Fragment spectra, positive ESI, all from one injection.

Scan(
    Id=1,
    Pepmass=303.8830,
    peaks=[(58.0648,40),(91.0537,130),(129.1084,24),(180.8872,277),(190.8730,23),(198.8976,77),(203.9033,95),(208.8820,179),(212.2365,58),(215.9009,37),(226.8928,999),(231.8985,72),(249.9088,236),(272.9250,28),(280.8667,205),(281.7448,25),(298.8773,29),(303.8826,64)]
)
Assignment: Likely inorganic or metal-containing ion. Confidence 0.80. RT 432 s. Collision energy 35.

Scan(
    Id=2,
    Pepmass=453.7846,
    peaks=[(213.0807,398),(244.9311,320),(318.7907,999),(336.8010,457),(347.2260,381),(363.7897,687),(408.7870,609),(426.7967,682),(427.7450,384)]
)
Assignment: Likely inorganic or metal-containing ion. Confidence 0.80. RT 434 s. Collision energy 35.

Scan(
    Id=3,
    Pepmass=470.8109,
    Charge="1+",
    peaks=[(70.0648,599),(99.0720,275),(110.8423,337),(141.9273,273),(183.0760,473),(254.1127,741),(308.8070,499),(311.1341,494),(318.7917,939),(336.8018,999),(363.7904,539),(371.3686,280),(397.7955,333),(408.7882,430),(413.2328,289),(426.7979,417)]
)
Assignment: Likely inorganic or metal-containing ion. Confidence 0.80. RT 432 s. Collision energy 35.

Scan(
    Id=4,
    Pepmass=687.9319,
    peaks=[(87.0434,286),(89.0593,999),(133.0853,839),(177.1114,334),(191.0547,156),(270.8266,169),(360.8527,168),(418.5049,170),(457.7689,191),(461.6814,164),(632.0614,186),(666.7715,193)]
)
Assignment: Unassigned. The spectrum may be mixed. RT 435 s. Collision energy 35.

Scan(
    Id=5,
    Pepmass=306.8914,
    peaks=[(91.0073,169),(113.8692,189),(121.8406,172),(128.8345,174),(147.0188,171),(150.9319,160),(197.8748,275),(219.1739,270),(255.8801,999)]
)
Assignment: Likely inorganic or metal-containing ion. Confidence 0.65. RT 432 s. Collision energy 35.

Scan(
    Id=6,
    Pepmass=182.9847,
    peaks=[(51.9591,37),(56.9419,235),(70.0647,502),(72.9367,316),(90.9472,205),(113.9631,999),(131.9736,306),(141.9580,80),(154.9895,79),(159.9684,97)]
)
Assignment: Likely inorganic or metal-containing ion. Confidence 0.80. RT 433 s. Collision energy 35.

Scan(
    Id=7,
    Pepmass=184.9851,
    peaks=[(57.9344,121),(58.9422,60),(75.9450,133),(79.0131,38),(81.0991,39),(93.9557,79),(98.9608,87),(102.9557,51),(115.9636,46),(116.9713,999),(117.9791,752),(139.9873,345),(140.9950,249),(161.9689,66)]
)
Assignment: Likely inorganic or metal-containing ion. Confidence 0.80. RT 434 s. Collision energy 35.

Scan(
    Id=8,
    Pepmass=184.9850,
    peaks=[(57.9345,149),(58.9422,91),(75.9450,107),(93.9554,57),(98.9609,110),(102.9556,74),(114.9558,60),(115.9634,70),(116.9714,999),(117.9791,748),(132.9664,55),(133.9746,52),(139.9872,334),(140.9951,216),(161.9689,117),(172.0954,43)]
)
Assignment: Likely inorganic or metal-containing ion. Confidence 0.80. RT 437 s. Collision energy 35.

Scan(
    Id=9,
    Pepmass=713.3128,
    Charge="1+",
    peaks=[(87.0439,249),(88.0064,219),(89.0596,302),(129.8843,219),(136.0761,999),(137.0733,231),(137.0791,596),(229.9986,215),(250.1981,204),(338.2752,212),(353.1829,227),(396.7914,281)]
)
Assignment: Unassigned. RT 437 s. Collision energy 35.

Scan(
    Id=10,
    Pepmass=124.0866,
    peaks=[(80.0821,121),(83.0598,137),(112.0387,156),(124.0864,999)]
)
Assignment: Best ion formula, uncertain: C6H10N3+. RT 434 s. Collision energy 35.

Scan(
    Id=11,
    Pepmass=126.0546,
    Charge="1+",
    peaks=[(53.0383,74,"C4H5+ loss of C2H3NO2"),(54.0336,27,"C3H4N+ loss of C3H4O2"),(55.0539,39,"C4H7+ loss of C2HNO2"),(56.0491,56,"C3H6N+ loss of C3H2O2"),(56.9644,53),(70.0647,42,"C4H8N+ loss of C2O2"),(71.0124,57,"C3H3O2+ loss of C3H5N"),(80.0491,36,"C5H6N+ loss of CH2O2"),(81.0331,65,"C5H5O+ loss of CH3NO"),(84.9593,77),(98.0594,17,"C5H8NO+ loss of CO"),(108.0439,46,"C6H6NO+ loss of H2O"),(126.0544,999,"C6H8NO2+ precursor")]
)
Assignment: Likely formula C6H7NO2 ([M+H]+, ion C6H8NO2+). Confidence 0.77. RT 432 s. Collision energy 35.
Candidates for C6H7NO2 [M+H]+, with the chance of each: 2-methyl-4H-1,4-oxazepin-5-one, CC1=CNC(=O)C=CO1 5%; 5-hydroxy-2-methyl-3H-pyridin-4-one, CC1=NC=C(O)C(=O)C1 4%; 5-hydroxy-6-methyl-3H-pyridin-4-one, CC1=C(O)C(=O)CC=N1 3%; something else 88%

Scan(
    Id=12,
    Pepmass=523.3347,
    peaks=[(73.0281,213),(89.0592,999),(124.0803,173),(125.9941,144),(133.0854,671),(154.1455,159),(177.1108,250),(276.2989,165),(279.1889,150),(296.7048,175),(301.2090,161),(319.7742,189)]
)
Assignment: Unknown. The spectrum may be mixed. RT 433 s. Collision energy 35.

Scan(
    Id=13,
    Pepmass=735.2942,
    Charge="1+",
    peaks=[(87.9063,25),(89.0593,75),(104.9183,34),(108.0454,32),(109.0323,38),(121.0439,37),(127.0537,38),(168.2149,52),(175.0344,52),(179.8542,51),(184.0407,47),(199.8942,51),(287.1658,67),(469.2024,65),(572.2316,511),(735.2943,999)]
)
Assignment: Unknown. RT 437 s. Collision energy 35.

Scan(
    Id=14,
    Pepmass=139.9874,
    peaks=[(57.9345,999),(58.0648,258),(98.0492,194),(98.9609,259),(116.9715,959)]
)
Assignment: Likely inorganic or metal-containing ion. A better scan would help confirm this. Confidence 0.78. RT 434 s. Collision energy 35.

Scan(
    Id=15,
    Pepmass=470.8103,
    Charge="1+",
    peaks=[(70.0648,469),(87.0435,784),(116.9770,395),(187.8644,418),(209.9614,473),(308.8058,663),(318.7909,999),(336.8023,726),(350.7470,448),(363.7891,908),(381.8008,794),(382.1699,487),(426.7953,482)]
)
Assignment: Likely inorganic or metal-containing ion. Confidence 0.65. RT 436 s. Collision energy 35.

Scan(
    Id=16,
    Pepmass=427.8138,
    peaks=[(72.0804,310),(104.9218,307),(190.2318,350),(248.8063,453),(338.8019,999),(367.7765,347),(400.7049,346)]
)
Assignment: Likely inorganic or metal-containing ion. Confidence 0.65. RT 438 s. Collision energy 35.

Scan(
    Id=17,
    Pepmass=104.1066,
    peaks=[(58.0648,210,"C3H8N+ loss of C2H6O"),(59.0726,29),(60.0804,451,"C3H10N+ loss of C2H4O"),(104.1065,999,"C5H14NO+ precursor")]
)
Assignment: Tentatively Choline, C[N+](C)(C)CCO (C5H14NO, [M]+). Likely class: Organonitrogen compounds. Confidence 0.58. RT 435 s. Collision energy 35.
Candidates for C5H14NO [M]+, with the chance of each: Choline, C[N+](C)(C)CCO 58%; something else 42%

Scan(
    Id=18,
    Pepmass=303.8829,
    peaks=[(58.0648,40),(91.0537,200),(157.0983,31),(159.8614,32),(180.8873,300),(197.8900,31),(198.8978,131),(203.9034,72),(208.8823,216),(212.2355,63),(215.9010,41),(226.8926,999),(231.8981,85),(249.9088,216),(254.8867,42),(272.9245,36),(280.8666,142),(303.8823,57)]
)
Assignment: Likely inorganic or metal-containing ion. Confidence 0.80. RT 435 s. Collision energy 35.

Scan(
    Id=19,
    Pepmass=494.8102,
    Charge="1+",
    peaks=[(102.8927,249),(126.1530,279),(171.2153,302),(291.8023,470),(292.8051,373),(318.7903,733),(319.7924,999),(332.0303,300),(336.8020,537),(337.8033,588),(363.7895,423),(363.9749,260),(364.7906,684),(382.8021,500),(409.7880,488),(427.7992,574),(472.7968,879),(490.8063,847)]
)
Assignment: Likely inorganic or metal-containing ion. Confidence 0.80. RT 436 s. Collision energy 35.

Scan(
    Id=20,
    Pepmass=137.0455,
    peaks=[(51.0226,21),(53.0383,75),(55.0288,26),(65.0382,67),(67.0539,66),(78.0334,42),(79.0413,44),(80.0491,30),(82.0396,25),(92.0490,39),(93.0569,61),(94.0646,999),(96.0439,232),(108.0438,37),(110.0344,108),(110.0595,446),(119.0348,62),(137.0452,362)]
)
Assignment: Likely formula C5H4N4O ([M+H]+, ion C5H5N4O+). The spectrum may be mixed. RT 437 s. Collision energy 35.

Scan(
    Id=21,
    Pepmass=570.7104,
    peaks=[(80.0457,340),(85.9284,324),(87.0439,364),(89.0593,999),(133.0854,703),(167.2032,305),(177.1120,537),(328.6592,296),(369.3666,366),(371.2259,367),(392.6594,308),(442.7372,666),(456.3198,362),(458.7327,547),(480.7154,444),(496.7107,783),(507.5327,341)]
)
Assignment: Likely inorganic or metal-containing ion. A better scan would help confirm this. Confidence 0.78. RT 433 s. Collision energy 35.

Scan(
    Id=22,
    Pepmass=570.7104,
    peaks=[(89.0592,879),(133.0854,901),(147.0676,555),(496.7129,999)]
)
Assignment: Likely inorganic or metal-containing ion. A better scan would help confirm this. Confidence 0.78. RT 436 s. Collision energy 35.

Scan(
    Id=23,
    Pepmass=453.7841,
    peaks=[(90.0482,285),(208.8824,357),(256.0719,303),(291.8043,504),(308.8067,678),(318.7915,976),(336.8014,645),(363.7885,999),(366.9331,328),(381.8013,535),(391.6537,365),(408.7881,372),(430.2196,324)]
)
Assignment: Likely inorganic or metal-containing ion. Confidence 0.80. RT 438 s. Collision energy 35.

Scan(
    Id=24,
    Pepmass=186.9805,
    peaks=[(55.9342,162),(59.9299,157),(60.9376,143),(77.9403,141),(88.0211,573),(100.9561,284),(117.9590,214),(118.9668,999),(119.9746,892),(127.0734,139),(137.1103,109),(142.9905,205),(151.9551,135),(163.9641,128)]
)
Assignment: Likely inorganic or metal-containing ion. Confidence 0.80. The spectrum may be mixed. RT 434 s. Collision energy 35.

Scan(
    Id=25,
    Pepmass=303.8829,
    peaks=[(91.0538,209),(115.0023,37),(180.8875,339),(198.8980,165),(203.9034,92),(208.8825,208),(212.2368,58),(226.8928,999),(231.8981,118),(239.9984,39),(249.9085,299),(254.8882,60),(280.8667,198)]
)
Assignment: Likely inorganic or metal-containing ion. Confidence 0.80. RT 438 s. Collision energy 35.

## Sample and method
Organism: Homo sapiens
Acquired on: Obitrap ID-X Tribrid
This injection: method: HILIC, positive ESI, metabolomics; time: 2-10 days (fresh, pre-placement); decomposition stage: Fresh; material: tibial bone; clinical group: deceased body donor
Title: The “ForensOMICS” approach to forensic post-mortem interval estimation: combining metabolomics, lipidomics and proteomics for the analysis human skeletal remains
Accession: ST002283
